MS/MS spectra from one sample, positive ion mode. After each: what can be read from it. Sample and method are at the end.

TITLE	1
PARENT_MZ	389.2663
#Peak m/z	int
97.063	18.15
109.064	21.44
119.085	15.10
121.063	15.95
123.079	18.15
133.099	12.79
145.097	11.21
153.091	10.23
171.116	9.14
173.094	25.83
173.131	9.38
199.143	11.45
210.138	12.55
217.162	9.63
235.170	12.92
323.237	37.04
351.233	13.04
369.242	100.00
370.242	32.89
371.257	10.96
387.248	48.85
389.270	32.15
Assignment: Ion C24H37O4+, likely [M+H]+ of C24H36O4; structure open. It comes off at 287 s.

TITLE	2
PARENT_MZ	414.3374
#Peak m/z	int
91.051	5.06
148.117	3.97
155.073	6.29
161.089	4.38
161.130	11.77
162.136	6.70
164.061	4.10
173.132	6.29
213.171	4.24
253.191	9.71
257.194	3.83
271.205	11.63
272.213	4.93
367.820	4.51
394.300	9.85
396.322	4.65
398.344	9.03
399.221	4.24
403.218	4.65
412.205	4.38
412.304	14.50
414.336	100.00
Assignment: Ion formula probably C27H44NO2+. It comes off at 290 s.

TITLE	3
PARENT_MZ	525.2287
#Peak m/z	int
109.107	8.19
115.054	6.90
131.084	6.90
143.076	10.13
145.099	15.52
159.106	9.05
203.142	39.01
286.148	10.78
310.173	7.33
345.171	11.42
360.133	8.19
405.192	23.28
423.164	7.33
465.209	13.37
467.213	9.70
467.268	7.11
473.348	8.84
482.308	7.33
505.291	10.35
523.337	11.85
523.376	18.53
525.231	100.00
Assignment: Fragments with one fitting formula: 131.084 C10H11+. It comes off at 289 s.

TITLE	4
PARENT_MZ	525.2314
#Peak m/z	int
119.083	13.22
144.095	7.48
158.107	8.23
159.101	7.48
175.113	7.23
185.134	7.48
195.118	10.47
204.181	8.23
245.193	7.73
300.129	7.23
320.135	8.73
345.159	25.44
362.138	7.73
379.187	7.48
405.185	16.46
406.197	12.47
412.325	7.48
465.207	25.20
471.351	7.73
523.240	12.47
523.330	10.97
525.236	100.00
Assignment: Losses from the precursor: C2H4O2 to 465.207. It comes off at 287 s.

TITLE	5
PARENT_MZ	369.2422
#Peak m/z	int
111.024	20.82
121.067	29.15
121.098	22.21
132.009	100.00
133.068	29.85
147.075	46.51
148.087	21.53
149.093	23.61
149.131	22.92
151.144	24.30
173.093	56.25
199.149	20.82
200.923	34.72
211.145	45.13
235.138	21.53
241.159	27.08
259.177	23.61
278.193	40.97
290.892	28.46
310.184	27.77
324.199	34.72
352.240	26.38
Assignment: Ion formula probably C24H33O3+. Much of the strong signal is not assigned to this ion. It comes off at 281 s.

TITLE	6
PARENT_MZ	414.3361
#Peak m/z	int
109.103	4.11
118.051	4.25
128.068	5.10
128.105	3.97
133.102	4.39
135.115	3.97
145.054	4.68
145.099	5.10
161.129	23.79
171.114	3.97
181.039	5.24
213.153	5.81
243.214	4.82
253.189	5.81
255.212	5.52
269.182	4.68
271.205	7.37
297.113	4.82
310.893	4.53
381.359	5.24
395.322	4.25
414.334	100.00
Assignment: Ion formula probably C27H44NO2+. It comes off at 287 s.

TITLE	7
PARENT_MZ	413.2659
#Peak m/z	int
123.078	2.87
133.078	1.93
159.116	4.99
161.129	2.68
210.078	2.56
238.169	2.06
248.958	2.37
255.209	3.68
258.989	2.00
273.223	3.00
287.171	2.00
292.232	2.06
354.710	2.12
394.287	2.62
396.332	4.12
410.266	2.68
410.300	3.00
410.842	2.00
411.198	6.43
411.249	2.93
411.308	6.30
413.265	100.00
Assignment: Ion formula probably C24H38NaO4+. A better scan would help confirm this. It comes off at 292 s.

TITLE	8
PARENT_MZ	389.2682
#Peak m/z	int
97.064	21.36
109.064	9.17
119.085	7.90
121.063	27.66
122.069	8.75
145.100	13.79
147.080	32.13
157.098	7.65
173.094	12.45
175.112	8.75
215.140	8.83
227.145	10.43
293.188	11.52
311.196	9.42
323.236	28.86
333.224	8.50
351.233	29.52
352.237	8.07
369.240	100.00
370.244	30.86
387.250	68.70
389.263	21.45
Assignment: Ion C24H37O4+, likely [M+H]+ of C24H36O4; structure open. It comes off at 286 s.

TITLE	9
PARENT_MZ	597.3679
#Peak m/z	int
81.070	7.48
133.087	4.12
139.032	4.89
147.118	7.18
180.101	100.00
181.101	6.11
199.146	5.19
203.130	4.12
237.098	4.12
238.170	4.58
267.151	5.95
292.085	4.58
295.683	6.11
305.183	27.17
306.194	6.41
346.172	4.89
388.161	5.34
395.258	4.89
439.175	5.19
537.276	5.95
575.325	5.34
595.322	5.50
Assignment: Ion formula probably C33H49N4O6+. A better scan would help confirm this. It comes off at 288 s.
Chance of each structure for C33H48N4O6 [M+H]+: Stercobilinogen, CCC1C(=O)NC(Cc2[nH]c(Cc3[nH]c(CC4NC(=O)C(C)C4CC)c(C)c3CCC(=O)O)c(CCC(=O)O)c2C)C1C, p=31%; something else, p=69%
Peak formulas, by exact mass: 346.172: C18H24N3O4+; 306.194: C20H24N3+; 305.183: C17H25N2O3+; 199.146: C15H19+; 180.101: C10H14NO2+

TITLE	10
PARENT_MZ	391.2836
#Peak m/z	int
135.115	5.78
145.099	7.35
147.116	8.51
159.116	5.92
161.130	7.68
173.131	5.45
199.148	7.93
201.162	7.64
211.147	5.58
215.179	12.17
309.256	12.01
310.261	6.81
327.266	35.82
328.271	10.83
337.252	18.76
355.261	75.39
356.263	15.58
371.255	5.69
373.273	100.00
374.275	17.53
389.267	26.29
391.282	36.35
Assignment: Composition C24H39O4+; not identified further. It comes off at 292 s.

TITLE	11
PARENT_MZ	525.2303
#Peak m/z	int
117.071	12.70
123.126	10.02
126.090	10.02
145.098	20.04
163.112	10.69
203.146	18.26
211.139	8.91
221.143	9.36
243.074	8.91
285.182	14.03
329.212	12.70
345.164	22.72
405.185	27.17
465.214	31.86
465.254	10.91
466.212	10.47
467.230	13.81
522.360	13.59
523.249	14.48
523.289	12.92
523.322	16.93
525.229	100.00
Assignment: Ion formula probably C24H38NaO11+. A better scan would help confirm this. It comes off at 288 s.

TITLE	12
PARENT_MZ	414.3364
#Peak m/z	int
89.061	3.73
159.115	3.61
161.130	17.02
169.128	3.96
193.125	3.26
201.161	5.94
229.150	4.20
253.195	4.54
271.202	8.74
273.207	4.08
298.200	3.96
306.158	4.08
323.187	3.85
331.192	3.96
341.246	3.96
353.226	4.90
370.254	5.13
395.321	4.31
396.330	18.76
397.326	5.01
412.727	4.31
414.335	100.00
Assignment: Ion C27H44NO2+, likely [M+H]+ of C27H43NO2; structure open. It comes off at 288 s.

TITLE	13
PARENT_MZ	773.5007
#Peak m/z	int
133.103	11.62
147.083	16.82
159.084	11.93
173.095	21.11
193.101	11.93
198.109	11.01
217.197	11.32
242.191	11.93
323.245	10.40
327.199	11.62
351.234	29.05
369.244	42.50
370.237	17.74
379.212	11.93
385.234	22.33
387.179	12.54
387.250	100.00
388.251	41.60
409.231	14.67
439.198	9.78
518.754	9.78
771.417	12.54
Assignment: Composition C48H69O8+; not identified further. A better scan would help confirm this. It comes off at 285 s.
Peak formulas, by exact mass: 409.231: C26H33O4+; 387.250: C24H35O4+; 387.179: C22H27O6+; 385.234: C24H33O4+; 369.244: C17H37O8+; 351.234: C17H35O7+; 327.199: C14H31O8+; 193.101: C15H13+; 173.095: C12H13O+

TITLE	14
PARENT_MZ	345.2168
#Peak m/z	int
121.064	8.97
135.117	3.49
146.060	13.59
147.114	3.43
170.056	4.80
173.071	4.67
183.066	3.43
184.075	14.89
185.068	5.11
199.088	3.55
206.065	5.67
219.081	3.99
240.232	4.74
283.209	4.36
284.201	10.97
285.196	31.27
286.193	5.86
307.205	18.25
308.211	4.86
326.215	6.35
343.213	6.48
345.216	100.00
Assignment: No confident match or formula. It comes off at 287 s.

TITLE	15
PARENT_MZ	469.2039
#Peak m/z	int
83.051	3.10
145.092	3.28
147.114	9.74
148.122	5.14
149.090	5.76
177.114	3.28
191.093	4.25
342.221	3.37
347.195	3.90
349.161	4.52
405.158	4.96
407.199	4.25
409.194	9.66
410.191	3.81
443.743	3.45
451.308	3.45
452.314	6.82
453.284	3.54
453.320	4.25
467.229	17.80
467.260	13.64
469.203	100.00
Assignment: Ion formula probably C21H34NaO10+. A better scan would help confirm this. It comes off at 290 s.

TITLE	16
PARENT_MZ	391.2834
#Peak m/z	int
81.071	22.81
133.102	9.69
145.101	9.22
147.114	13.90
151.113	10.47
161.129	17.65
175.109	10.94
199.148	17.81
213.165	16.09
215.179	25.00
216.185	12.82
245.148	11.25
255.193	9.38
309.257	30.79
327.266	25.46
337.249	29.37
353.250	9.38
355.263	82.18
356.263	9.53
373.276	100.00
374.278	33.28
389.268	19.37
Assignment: Composition C24H39O4+; not identified further. A better scan would help confirm this. It comes off at 291 s.

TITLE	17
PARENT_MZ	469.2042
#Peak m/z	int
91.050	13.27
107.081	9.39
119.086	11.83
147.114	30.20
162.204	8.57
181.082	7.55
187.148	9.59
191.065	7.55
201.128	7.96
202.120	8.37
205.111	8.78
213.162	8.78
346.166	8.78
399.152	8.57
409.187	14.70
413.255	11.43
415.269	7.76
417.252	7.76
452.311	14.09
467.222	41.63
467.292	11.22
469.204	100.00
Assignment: Not annotated. It comes off at 290 s.

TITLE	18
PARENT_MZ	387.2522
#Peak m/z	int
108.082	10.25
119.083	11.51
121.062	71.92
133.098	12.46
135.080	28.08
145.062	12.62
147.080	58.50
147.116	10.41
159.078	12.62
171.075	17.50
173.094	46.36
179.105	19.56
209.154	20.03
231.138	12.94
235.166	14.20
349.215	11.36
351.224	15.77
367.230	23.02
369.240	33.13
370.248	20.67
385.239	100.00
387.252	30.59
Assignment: Composition C24H35O4+; not identified further. A better scan would help confirm this. It comes off at 280 s.

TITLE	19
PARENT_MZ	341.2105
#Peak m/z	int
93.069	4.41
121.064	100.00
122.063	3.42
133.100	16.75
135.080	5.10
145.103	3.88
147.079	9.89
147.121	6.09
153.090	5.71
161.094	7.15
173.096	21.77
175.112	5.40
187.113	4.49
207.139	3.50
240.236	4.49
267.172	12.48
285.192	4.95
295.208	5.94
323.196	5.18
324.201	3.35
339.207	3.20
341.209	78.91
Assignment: Ion C22H29O3+, likely [M+H]+ of C22H28O3; structure open. It comes off at 289 s.
Chance of each structure for C22H28O3 [M+H]+: CC12C=CC(=O)C=C1CCC1C2CCC2(C)C1CCC21CCOC1=O, p=15%; CC12C=CC(=O)C=C1CCC1C2CCC2(C)C1CCC21CC(=O)CO1, p=6%; C=C1CC2C3CCC4=CC(=O)C=CC4(C)C3CCC2(C)C1(O)C(C)=O, p=3%; something else, p=76%
Peak formulas, by exact mass: 341.209: C22H29O3+ precursor; 323.196: C22H27O2+ (H2O lost); 267.172: C19H23O+ (C3H6O2 lost); 161.094: C11H13O+; 153.090: C9H13O2+; 147.079: C10H11O+; 135.080: C9H11O+; 133.100: C10H13+; 121.064: C8H9O+; 93.069: C7H9+

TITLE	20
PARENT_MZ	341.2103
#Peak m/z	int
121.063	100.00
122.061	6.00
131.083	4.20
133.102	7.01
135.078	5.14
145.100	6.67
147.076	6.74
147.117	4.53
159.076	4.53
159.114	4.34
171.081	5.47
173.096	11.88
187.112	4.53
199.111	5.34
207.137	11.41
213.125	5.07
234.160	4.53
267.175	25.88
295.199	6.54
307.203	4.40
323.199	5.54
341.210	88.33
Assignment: Ion C22H29O3+, likely [M+H]+ of C22H28O3; structure open. A better scan would help confirm this. It comes off at 288 s.
Chance of each structure for C22H28O3 [M+H]+: CC12C=CC(=O)C=C1CCC1C2CCC2(C)C1CCC21CCOC1=O, p=13%; CC12C=CC(=O)C=C1CCC1C2CCC2(C)C1CCC21CC(=O)CO1, p=5%; C=C1CC2C3CCC4=CC(=O)C=CC4(C)C3CCC2(C)C1(O)C(C)=O, p=3%; something else, p=79%
Peak formulas, by exact mass: 341.210: C22H29O3+ precursor; 323.199: C22H27O2+ (H2O lost); 213.125: C15H17O+; 199.111: C14H15O+; 159.114: C12H15+; 145.100: C11H13+; 135.078: C9H11O+; 121.063: C8H9O+

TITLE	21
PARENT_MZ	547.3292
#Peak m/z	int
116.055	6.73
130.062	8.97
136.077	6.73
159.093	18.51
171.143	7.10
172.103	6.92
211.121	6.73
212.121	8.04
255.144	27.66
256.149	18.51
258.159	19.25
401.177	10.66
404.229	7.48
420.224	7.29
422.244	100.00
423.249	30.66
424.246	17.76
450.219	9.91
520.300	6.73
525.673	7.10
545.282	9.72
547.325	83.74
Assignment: Ion formula probably C32H43N4O4+. A better scan would help confirm this. It comes off at 280 s.
Peak formulas, by exact mass: 547.325: C32H43N4O4+ precursor; 422.244: C30H32NO+; 420.224: C25H30N3O3+; 404.229: C25H30N3O2+; 258.159: C15H20N3O+; 256.149: C11H20N4O3+•; 211.121: C14H15N2+

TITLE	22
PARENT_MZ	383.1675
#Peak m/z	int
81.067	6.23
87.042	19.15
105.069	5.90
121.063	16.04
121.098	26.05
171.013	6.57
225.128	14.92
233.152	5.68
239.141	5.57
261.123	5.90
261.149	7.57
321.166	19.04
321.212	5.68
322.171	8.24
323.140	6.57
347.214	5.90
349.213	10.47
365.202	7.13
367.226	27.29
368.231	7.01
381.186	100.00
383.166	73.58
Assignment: Ion formula probably C17H28NaO8+. A better scan would help confirm this. It comes off at 278 s.

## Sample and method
Organism or sample type: Homo sapiens
Mass spectrometer: maXis
Study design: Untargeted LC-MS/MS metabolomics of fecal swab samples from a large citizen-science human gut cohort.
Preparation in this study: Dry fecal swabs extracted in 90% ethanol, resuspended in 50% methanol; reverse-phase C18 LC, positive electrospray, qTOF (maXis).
Material: feces
Extract: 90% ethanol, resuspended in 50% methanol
Clinical group: healthy
Dataset: AmericanGut3K dataset
Tags: Fecal
Repository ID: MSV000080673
